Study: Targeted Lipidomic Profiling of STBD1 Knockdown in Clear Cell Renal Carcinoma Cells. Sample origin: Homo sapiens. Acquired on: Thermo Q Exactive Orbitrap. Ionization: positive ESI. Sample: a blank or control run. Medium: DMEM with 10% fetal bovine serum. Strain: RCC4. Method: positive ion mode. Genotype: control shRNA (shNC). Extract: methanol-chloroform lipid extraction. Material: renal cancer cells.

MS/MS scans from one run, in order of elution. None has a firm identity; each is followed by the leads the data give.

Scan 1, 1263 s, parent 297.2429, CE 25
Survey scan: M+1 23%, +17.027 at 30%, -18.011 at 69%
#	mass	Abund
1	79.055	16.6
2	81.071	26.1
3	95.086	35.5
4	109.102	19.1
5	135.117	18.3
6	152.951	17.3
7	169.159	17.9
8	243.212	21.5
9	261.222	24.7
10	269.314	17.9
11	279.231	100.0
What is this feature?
Composition C18H33O3+; not identified further. Confidence 1.00.
Peak assignments: 79.055: C6H7+ | 81.071: C6H9+ | 95.086: C7H11+ | 109.102: C8H13+ | 135.117: C10H15+ | 169.159: C11H21O+ | 243.212: C18H27+ (3 H2O lost) | 261.222: C18H29O+ (2 H2O lost)

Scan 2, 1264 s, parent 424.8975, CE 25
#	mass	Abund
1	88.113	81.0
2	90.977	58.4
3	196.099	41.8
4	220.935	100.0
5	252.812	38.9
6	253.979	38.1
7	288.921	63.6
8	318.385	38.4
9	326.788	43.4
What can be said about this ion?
Likely inorganic or metal-containing ion. Confidence 0.65. The spectrum may be mixed.

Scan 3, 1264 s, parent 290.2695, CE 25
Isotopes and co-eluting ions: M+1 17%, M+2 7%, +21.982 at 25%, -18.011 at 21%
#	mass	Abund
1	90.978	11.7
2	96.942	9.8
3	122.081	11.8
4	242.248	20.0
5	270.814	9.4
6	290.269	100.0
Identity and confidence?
Ion formula probably C16H36NO3+. Confidence 0.52.
Peak assignments: 122.081: C4H12NO3+ | 242.248: C15H32NO+ (CH4O2 lost) | 290.269: C16H36NO3+ (precursor)

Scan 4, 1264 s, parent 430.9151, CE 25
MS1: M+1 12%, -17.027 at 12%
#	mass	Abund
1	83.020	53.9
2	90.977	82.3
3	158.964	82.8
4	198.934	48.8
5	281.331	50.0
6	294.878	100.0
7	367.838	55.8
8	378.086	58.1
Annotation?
Likely inorganic or metal-containing ion. Confidence 0.65.

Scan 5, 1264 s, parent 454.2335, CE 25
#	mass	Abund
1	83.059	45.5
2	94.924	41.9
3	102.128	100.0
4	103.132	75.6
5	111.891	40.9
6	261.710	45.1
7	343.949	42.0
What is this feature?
Ion formula probably C25H32N3O5+. Some main peaks are unassigned, so the spectrum may be mixed.

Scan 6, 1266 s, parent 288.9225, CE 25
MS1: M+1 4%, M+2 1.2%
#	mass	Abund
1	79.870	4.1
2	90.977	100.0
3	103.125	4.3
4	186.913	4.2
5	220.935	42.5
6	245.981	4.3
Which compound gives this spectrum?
Likely inorganic or metal-containing ion. Confidence 0.80.

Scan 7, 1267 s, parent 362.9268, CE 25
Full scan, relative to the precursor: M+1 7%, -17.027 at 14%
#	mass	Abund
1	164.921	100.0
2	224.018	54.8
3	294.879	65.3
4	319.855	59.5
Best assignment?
Likely inorganic or metal-containing ion. Confidence 0.65.

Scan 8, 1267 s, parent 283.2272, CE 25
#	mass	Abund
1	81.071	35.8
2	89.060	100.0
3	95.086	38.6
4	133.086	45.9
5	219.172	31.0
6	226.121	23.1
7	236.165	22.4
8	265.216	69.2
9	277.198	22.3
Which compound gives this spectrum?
Ion C17H31O3+, likely [M+H]+ of C17H30O3; structure open. A better scan would help confirm this. Confidence 0.81. The spectrum may be mixed.
Peak assignments: 81.071: C6H9+ | 95.086: C7H11+
